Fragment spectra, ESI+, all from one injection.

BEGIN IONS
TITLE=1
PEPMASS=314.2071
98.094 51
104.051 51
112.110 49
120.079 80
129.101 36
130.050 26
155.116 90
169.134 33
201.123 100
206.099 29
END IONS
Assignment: Main product ions: 201.123 C9H17N2O3+, 155.116 C8H15N2O+. Best ion formula, uncertain: C15H28N3O4+. Confidence 0.59. Elutes at 4.3 min.

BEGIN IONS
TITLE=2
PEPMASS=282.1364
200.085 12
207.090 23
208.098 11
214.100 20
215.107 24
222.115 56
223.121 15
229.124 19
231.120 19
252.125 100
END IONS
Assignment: Neutral losses: CH2O to 252.125, C2H4O2 to 222.115. Tentative formulas, best first: C11H24NO5S+ 0.11. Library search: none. Elutes at 12.3 min.

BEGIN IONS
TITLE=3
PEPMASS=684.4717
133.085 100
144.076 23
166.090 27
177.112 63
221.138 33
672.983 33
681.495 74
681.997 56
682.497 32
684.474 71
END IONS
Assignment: Formula: undetermined. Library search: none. Elutes at 14.3 min.

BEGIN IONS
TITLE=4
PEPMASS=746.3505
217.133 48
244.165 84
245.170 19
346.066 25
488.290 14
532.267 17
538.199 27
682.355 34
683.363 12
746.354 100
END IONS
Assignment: Likely formula C35H51N7O9S ([M+H]+, ion C35H52N7O9S+). Class: Polypeptides. This scan alone may not settle the call. Confidence 0.85. Elutes at 4.1 min.
Candidates for C35H51N7O9S [M+H]+, with the chance of each: 16% CS(=O)CCC(NC(=O)C1CCC(=O)N1)C(=O)N1CCCC1C(=O)NC(Cc1ccccc1)C(=O)N1CCCC1C(=O)NC(CCCCN)C(=O)O (in silico); 84% something else

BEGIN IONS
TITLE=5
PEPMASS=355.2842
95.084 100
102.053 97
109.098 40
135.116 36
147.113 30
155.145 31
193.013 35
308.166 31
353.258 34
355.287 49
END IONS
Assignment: Best ion formula, uncertain: C21H39O4+. This scan alone may not settle the call. Some main peaks are unassigned, so the spectrum may be mixed. Elutes at 11.0 min.

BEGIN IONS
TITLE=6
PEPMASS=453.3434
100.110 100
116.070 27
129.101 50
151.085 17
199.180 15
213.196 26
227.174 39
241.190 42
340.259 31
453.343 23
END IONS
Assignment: Small ions: 116.070 C5H10NO2+, 100.110 C6H14N+. Formula: undetermined. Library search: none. Elutes at 7.5 min.

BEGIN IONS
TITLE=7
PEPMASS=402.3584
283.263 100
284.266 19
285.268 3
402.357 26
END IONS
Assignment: [M]+ of C23H48NO4; probably 2-hexadecanoyloxyethyl-bis(2-hydroxyethyl)-methylazanium, CCCCCCCCCCCCCCCC(=O)OCC[N+](C)(CCO)CCO or a near isomer. Confidence 0.70. Elutes at 11.3 min.
Candidates, with the chance of each: 70% 2-hexadecanoyloxyethyl-bis(2-hydroxyethyl)-methylazanium, CCCCCCCCCCCCCCCC(=O)OCC[N+](C)(CCO)CCO as [M]+; 3% 2-[2-[2-(methylamino)ethoxy]ethoxy]ethyl hexadecanoate, CCCCCCCCCCCCCCCC(=O)OCCOCCOCCNC as [M+H]+; 27% something else

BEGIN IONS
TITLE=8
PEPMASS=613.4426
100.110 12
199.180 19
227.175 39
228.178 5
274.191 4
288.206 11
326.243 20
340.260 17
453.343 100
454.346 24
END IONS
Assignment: Likely formula C34H56N6O4 ([M+H]+, ion C34H57N6O4+). Class: Carboxylic acids and derivatives. This scan alone may not settle the call. Confidence 0.89. Elutes at 7.6 min.
Candidates for C34H56N6O4 [M+H]+, with the chance of each: 12% CC(C)C(NC(=O)C(C(C)C)N(C)C)C(=O)N(C)C(C(=O)N(C)C(C(=O)NCCc1c[nH]c2ccccc12)C(C)C)C(C)C (in silico); 88% something else

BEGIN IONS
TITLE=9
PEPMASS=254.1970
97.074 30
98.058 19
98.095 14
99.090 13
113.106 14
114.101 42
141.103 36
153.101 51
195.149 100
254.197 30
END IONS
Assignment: Small ions: 141.103 C7H13N2O+, 113.106 C6H13N2+, 99.090 C5H11N2+. Tentative formulas, best first: C12H24N5O+ 0.48. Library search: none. Elutes at 4.4 min.

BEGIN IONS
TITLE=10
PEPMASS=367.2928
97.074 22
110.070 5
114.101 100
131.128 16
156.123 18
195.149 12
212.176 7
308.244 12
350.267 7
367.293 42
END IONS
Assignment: Tentative formulas, best first: C21H39N2O3+ 0.85. Top candidate: [M+H]+ of C21H38N2O3. Assuming C21H39N2O3+: main product ions: 350.267 C21H36NO3+, 195.149 C11H19N2O+, 97.074 C5H9N2+. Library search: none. Elutes at 3.9 min.

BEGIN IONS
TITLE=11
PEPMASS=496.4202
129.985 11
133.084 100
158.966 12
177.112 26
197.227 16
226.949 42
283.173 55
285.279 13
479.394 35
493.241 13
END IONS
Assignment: Neutral losses: NH3 to 479.394. Assigned ions: 479.394 C26H55O7+, 283.173 C12H27O7+. Likely formula C26H54O7 ([M+NH4]+, ion C26H58NO7+). Confidence 0.74. Elutes at 12.8 min.
Candidates for C26H54O7 [M+NH4]+, with the chance of each: 39% 3,6,9,12,15,18-Hexaoxadotriacontan-1-ol, CCCCCCCCCCCCCCOCCOCCOCCOCCOCCOCCO; 61% something else

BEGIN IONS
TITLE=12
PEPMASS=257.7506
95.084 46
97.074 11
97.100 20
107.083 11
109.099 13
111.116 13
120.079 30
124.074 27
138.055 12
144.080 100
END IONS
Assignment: Formula: undetermined. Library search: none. Elutes at 5.1 min.

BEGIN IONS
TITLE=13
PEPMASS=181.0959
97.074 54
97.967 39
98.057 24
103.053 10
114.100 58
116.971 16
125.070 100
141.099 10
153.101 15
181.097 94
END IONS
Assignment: Neutral losses: CO to 153.101. Assigned ions: 153.101 C8H13N2O+, 125.070 C6H9N2O+, 103.053 C8H7+, 97.074 C5H9N2+. Best ion formula, uncertain: C9H13N2O2+. Possibly formed in the source. Confidence 0.55. Elutes at 3.3 min.

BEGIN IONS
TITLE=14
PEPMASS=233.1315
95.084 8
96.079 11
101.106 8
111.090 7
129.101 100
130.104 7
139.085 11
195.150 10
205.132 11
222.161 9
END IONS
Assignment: Small ions: 101.106 C5H13N2+. Tentative formulas, best first: C10H21N2O2S+ 0.13. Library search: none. Elutes at 6.1 min.

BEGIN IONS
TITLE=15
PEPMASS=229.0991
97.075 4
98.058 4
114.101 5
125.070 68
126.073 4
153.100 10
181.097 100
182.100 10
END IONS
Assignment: Fragments: 153.100 C8H13N2O+, 125.070 C6H9N2O+. [M+H]+ of C10H16N2O2S; a weak lead is cyclo(methionylpropyl), CSCCC1NC(=O)C2CCCN2C1=O or something close to it. Confidence 0.59. Elutes at 3.3 min.
Candidates for C10H16N2O2S [M+H]+, with the chance of each: 59% cyclo(methionylpropyl), CSCCC1NC(=O)C2CCCN2C1=O; 41% something else

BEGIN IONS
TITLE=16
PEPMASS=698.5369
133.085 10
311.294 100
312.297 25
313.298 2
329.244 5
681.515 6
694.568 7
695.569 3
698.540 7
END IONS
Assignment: Assigned ions: 681.515 C36H73O11+, 329.244 C22H33O2+, 311.294 C20H39O2+, 133.085 C6H13O3+. [M+NH4]+ of C36H72O11; a weak lead is CCCCCCCCCCCCCCCCCC(=O)OCCOCCOCCOCCOCCOCCOCCOCCOCCO or something close to it. Class: Fatty Acyls. Confidence 0.68. Elutes at 14.1 min.
Candidates for C36H72O11 [M+NH4]+, with the chance of each: 68% CCCCCCCCCCCCCCCCCC(=O)OCCOCCOCCOCCOCCOCCOCCOCCOCCO; 32% something else

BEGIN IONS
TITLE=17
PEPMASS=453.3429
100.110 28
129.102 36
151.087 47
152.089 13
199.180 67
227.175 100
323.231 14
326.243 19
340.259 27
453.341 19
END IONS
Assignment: The ion at 227.175 would be the monomer if this is a proton-bound dimer. Small ions: 100.110 C6H14N+. Tentative formulas, best first: C29H45N2O2+ 0.11; C24H45N4O4+ 0.09. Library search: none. Elutes at 7.5 min.

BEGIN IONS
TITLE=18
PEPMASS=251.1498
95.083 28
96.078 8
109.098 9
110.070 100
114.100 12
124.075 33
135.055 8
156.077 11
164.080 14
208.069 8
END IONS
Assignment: Tentative formulas, best first: C12H19N4O2+ 0.18. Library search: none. Elutes at 4.7 min.

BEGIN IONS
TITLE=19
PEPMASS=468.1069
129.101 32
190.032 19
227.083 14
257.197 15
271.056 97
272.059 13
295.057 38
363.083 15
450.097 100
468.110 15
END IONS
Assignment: Neutral losses: H2O to 450.097. Assigned ions: 450.097 C20H24N3O3S3+, 129.101 C6H13N2O+. Best ion formula, uncertain: C20H26N3O4S3+. Confidence 0.68. Elutes at 8.0 min.
Candidates for C20H25N3O4S3 [M+H]+, with the chance of each: 11% COC(=O)C1(C)CSC(CC(O)C2CSC(C3CSC(c4ccccc4O)=N3)N2)=N1 (in silico); 89% something else

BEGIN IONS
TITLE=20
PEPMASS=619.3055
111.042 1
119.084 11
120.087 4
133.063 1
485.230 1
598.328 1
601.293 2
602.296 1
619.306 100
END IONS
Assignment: Neutral losses: H2O to 601.293. Tentative formulas, best first: C28H47N2O13+ 0.16. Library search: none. Elutes at 12.5 min.

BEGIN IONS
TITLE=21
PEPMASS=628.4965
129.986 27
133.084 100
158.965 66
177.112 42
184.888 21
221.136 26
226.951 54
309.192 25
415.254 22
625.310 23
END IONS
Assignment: Assigned ions: 177.112 C8H17O4+, 133.084 C6H13O3+. Best ion formula, uncertain: C32H70NO10+. Some main peaks are unassigned, so the spectrum may be mixed. Elutes at 12.7 min.

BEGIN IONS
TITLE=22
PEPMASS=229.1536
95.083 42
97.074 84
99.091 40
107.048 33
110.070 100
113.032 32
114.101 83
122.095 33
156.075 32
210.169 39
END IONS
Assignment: Small ions: 113.032 C4H5N2O2+, 99.091 C5H11N2+. Tentative formulas, best first: C11H21N2O3+ 0.43. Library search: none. Elutes at 4.7 min.

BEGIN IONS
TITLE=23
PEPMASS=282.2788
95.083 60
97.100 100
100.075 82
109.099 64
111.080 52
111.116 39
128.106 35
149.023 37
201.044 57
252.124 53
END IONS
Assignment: Assigned ions: 109.099 C8H13+, 100.075 C5H10NO+, 97.100 C7H13+. Best ion formula, uncertain: C18H36NO+. Confidence 0.55. Elutes at 12.5 min.

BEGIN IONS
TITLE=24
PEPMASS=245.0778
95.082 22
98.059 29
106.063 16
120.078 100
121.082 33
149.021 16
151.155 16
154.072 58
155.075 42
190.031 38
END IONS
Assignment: Best ion formula, uncertain: C12H14NaO4+. Some main peaks are unassigned, so the spectrum may be mixed. Elutes at 7.8 min.

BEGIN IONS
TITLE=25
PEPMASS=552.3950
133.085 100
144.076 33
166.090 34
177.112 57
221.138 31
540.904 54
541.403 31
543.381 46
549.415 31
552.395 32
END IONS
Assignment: Formula: undetermined. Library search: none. Elutes at 14.5 min.

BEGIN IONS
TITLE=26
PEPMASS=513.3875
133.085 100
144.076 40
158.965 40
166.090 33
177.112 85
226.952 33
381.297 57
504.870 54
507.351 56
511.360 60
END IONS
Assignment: Formula: undetermined. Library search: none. Elutes at 13.5 min.

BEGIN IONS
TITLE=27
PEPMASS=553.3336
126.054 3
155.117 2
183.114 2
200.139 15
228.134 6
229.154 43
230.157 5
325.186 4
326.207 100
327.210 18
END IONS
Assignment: [M+H]+ of C26H44N6O7; a weak lead is CCC(C)C(NC(=O)C(N)CC(N)=O)C(=O)N1CCCC1C(=O)N1CCCC1C(=O)NC(CC(C)C)C(=O)O or something close to it. Class: Polypeptides. This scan alone may not settle the call. Confidence 0.52. Elutes at 5.0 min.
Candidates for C26H44N6O7 [M+H]+, with the chance of each: 30% CCC(C)C(NC(=O)C(N)CC(N)=O)C(=O)N1CCCC1C(=O)N1CCCC1C(=O)NC(CC(C)C)C(=O)O; 9% CCC(C)C(NC(=O)C1CCCN1C(=O)C1CCCN1C(=O)C(NC(=O)C(N)CC(N)=O)C(C)CC)C(=O)O (in silico); 61% something else

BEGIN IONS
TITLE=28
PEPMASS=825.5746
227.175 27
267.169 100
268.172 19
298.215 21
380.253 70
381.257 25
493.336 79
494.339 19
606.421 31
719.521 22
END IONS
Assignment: Likely formula C41H73N7O9 ([M+NH4]+, ion C41H77N8O9+). Confidence 0.80. Elutes at 9.7 min.

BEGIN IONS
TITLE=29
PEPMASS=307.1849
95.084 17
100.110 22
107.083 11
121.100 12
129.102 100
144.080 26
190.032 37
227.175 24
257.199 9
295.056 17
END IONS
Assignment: Small ions: 144.080 C10H10N+, 100.110 C6H14N+. Formula: undetermined. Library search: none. Elutes at 7.7 min.

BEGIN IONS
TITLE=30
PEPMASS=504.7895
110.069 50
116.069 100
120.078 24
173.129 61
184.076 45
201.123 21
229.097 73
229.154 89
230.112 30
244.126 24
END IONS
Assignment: Small ions: 116.069 C5H10NO2+. Formula: undetermined. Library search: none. Elutes at 5.3 min.

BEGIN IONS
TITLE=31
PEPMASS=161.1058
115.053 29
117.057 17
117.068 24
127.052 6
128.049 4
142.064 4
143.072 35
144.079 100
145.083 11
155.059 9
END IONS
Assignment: Neutral losses: NH3 to 144.079. Tentatively Tryptamine, NCCc1c[nH]c2ccccc12 (C10H12N2, [M+H]+). This scan alone may not settle the call. Confidence 0.54. Elutes at 2.0 min.
Candidates for C10H12N2 [M+H]+, with the chance of each: 54% Tryptamine, NCCc1c[nH]c2ccccc12; 46% something else

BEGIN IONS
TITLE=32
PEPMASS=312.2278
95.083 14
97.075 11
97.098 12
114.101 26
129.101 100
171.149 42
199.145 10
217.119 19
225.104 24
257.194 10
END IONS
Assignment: Tentative formulas, best first: C16H30N3O3+ 0.10. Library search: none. Elutes at 6.3 min.

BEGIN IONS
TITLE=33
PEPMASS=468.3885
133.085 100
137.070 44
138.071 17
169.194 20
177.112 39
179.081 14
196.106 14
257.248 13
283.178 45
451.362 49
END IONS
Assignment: Neutral losses: NH3 to 451.362. Assigned ions: 451.362 C24H51O7+, 257.248 C16H33O2+, 169.194 C12H25+. Best ion formula, uncertain: C24H54NO7+. Confidence 0.62. Elutes at 11.6 min.
Candidates for C24H50O7 [M+NH4]+, with the chance of each: 39% Hexaethylene glycol monododecyl ether, CCCCCCCCCCCCOCCOCCOCCOCCOCCOCCO; 61% something else

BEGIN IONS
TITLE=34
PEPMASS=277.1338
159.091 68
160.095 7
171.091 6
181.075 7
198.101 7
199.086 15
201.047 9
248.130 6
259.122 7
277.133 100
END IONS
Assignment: Neutral losses: H2O to 259.122, C6H6 to 199.086. Fragment formulas: 259.122 C18H15N2+, 199.086 C12H11N2O+, 181.075 C12H9N2+, 171.091 C11H11N2+, 159.091 C10H11N2+. Best ion formula, uncertain: C18H17N2O+. Confidence 0.76. Elutes at 8.0 min.

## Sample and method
Organism: Xenorhabdus
Mass spectrometer: impact
Preparation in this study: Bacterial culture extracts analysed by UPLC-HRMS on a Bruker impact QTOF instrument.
Data set: Xenorhabdus Photorhabdus GoetheUni
Repository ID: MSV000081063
